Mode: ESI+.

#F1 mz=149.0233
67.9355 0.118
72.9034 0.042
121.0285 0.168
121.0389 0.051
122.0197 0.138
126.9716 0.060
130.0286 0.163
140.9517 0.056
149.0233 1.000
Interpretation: Composition C8H5O3+; not identified further. A better scan would help confirm this. Observed at 323 s.

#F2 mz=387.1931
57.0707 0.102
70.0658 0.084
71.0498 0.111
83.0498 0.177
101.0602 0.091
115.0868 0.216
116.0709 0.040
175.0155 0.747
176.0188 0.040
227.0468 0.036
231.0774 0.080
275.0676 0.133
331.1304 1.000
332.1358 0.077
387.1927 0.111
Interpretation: Ion formula probably C21H27N2O5+. (p = 0.75). Observed at 328 s.
Peak assignments: 57.0707 = C4H9+; 70.0658 = C4H8N+; 71.0498 = C4H7O+; 83.0498 = C5H7O+; 101.0602 = C5H9O2+; 115.0868 = C5H11N2O+; 116.0709 = C5H10NO2+; 231.0774 = C12H11N2O3+; 275.0676 = C13H11N2O5+; 331.1304 = C17H19N2O5+ (C4H8 lost); 387.1927 = C21H27N2O5+ precursor

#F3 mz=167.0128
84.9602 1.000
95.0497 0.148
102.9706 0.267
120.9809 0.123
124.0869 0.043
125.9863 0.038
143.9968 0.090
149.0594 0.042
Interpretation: Reads as inorganic or metal-containing ion. (p = 0.80). Observed at 337 s.

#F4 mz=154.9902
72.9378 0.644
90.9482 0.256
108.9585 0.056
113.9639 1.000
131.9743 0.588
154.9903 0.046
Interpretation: Reads as inorganic or metal-containing ion. (p = 0.80). Observed at 339 s.

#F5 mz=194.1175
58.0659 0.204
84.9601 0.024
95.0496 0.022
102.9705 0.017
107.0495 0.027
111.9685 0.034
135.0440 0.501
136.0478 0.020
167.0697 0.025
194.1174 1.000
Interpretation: Tentatively (4-carboxyphenyl)methyl-trimethylazanium, C[N+](C)(C)Cc1ccc(C(=O)O)cc1 (C11H16NO2, [M]+). (p = 0.57). Observed at 349 s.
Peak assignments: 58.0659 = C3H8N+; 95.0496 = C6H7O+ (C5H9NO lost); 107.0495 = C7H7O+ (C4H9NO lost); 135.0440 = C8H7O2+ (C3H9N lost); 194.1174 = C11H16NO2+ precursor
Ranked candidates for C11H16NO2 [M]+: (4-carboxyphenyl)methyl-trimethylazanium, C[N+](C)(C)Cc1ccc(C(=O)O)cc1: 0.57; (3-carboxyphenyl)methyl-trimethylazanium, C[N+](C)(C)Cc1cccc(C(=O)O)c1: 0.06; not listed: 0.37

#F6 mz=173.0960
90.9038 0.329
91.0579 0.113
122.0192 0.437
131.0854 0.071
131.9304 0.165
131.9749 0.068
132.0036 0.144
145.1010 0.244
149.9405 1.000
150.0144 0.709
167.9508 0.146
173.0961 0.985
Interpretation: Composition C12H13O+; not identified further. Some main peaks are unassigned, so the spectrum may be mixed. Observed at 352 s.

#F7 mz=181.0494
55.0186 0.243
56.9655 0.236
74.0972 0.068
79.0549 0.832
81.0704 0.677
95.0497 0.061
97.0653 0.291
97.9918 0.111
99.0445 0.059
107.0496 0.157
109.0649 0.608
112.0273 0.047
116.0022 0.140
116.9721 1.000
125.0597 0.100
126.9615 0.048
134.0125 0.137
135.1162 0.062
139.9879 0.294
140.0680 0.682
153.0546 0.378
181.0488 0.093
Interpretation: Composition C9H9O4+; not identified further. (p = 0.99). Observed at 354 s.
Peak assignments: 55.0186 = C3H3O+; 79.0549 = C6H7+; 81.0704 = C6H9+ (C3O4 lost); 95.0497 = C6H7O+ (C3H2O3 lost); 97.0653 = C6H9O+ (C3O3 lost); 99.0445 = C5H7O2+ (C4H2O2 lost); 107.0496 = C7H7O+ (C2H2O3 lost); 109.0649 = C7H9O+ (C2O3 lost); 125.0597 = C7H9O2+ (C2O2 lost); 153.0546 = C8H9O3+ (CO lost); 181.0488 = C9H9O4+ precursor

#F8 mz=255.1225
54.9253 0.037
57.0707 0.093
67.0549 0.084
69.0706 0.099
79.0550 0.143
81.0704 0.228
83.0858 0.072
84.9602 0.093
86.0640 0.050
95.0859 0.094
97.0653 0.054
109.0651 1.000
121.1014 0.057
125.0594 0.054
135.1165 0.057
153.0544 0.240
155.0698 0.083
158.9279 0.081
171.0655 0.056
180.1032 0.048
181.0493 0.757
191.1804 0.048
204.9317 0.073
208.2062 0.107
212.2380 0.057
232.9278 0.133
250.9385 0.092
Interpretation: Likely formula C13H18O5 ([M+H]+, ion C13H19O5+). (p = 0.80). Observed at 354 s.
Peak assignments: 57.0707 = C4H9+; 67.0549 = C5H7+; 69.0706 = C5H9+; 79.0550 = C6H7+; 81.0704 = C6H9+; 83.0858 = C6H11+; 95.0859 = C7H11+; 97.0653 = C6H9O+; 109.0651 = C7H9O+; 121.1014 = C9H13+; 125.0594 = C7H9O2+; 135.1165 = C10H15+; 153.0544 = C8H9O3+; 155.0698 = C8H11O3+; 171.0655 = C8H11O4+ (C5H8O lost); 181.0493 = C9H9O4+ (C4H10O lost)

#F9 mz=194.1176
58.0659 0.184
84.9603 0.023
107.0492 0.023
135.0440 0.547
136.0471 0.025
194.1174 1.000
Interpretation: Tentatively (4-carboxyphenyl)methyl-trimethylazanium, C[N+](C)(C)Cc1ccc(C(=O)O)cc1 (C11H16NO2, [M]+). (p = 0.57). Observed at 319 s.
Peak assignments: 58.0659 = C3H8N+; 107.0492 = C7H7O+ (C4H9NO lost); 135.0440 = C8H7O2+ (C3H9N lost); 194.1174 = C11H16NO2+ precursor
Ranked candidates for C11H16NO2 [M]+: (4-carboxyphenyl)methyl-trimethylazanium, C[N+](C)(C)Cc1ccc(C(=O)O)cc1: 0.57; (3-carboxyphenyl)methyl-trimethylazanium, C[N+](C)(C)Cc1cccc(C(=O)O)c1: 0.06; not listed: 0.37

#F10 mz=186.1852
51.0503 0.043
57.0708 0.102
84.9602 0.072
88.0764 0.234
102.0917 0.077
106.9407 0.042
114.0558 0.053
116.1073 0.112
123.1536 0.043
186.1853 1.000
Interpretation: Likely formula C11H23NO ([M+H]+, ion C11H24NO+). A better scan would help confirm this. (p = 0.92). Observed at 333 s.
Peak assignments: 57.0708 = C4H9+; 88.0764 = C4H10NO+ (C7H14 lost); 102.0917 = C5H12NO+ (C6H12 lost); 116.1073 = C6H14NO+ (C5H10 lost); 186.1853 = C11H24NO+ precursor
Ranked candidates for C11H23NO [M+H]+: undecanamide, CCCCCCCCCCC(N)=O: 0.30; not listed: 0.70

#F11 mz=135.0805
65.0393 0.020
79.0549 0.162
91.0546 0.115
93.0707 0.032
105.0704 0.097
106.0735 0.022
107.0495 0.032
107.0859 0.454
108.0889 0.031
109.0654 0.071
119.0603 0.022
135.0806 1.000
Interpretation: Likely formula C9H10O ([M+H]+, ion C9H11O+). (p = 0.88). Observed at 332 s.
Peak assignments: 65.0393 = C5H5+ (C4H6O lost); 79.0549 = C6H7+ (C3H4O lost); 91.0546 = C7H7+ (C2H4O lost); 93.0707 = C7H9+ (C2H2O lost); 105.0704 = C8H9+ (CH2O lost); 107.0495 = C7H7O+ (C2H4 lost); 107.0859 = C8H11+ (CO lost); 109.0654 = C7H9O+ (C2H2 lost); 135.0806 = C9H11O+ precursor
Ranked candidates for C9H10O [M+H]+: 3,4-Dimethylbenzaldehyde, Cc1ccc(C=O)cc1C: 0.15; 2,4-Dimethylbenzaldehyde, Cc1ccc(C=O)c(C)c1: 0.07; 3,5-Dimethylbenzaldehyde, Cc1cc(C)cc(C=O)c1: 0.04; not listed: 0.74

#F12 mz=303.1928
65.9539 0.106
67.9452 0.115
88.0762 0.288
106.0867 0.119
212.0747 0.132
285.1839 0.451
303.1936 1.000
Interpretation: Ion formula probably C17H28NaO3+. A better scan would help confirm this. Observed at 348 s.

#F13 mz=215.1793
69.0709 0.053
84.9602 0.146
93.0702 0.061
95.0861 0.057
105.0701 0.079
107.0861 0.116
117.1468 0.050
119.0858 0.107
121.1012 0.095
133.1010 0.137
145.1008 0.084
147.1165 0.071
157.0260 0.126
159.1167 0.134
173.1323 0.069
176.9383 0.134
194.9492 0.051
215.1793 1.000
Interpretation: Composition C16H23+; not identified further. (p = 1.00). Observed at 345 s.
Peak assignments: 69.0709 = C5H9+; 93.0702 = C7H9+; 95.0861 = C7H11+; 105.0701 = C8H9+; 107.0861 = C8H11+; 119.0858 = C9H11+ (C7H12 lost); 121.1012 = C9H13+ (C7H10 lost); 133.1010 = C10H13+ (C6H10 lost); 145.1008 = C11H13+ (C5H10 lost); 147.1165 = C11H15+ (C5H8 lost); 159.1167 = C12H15+ (C4H8 lost); 173.1323 = C13H17+ (C3H6 lost); 215.1793 = C16H23+ precursor

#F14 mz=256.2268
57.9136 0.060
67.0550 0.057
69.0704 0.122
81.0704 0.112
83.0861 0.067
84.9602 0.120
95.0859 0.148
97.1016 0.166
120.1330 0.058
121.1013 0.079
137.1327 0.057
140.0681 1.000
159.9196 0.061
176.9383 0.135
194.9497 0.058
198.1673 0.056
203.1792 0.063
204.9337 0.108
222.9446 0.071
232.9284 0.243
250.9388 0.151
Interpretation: Likely formula C15H26O2 ([M+NH4]+, ion C15H30NO2+). Some main peaks are unassigned, so the spectrum may be mixed. Observed at 333 s.

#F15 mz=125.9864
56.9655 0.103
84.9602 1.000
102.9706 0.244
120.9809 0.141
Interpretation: Likely calcium adduct ion: CaC3H4NO2+. (p = 0.65). Observed at 336 s.

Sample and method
Source: Rattus norvegicus
Acquired on: Q Exactive
Sample: time: time point 4; strain: Sprague Dawley; material: blood plasma; latitude and longitude as deposited: 42.06 N, 87.67 W; sleep: sleep deprivation; extract: methanol-water methanol-water (4:1); method: C18 reverse phase, positive mode, Q Exactive; treatment: prebiotic diet (GOS and polydextrose)
Dataset: ONR Primary - Stool and Plasma
Keywords: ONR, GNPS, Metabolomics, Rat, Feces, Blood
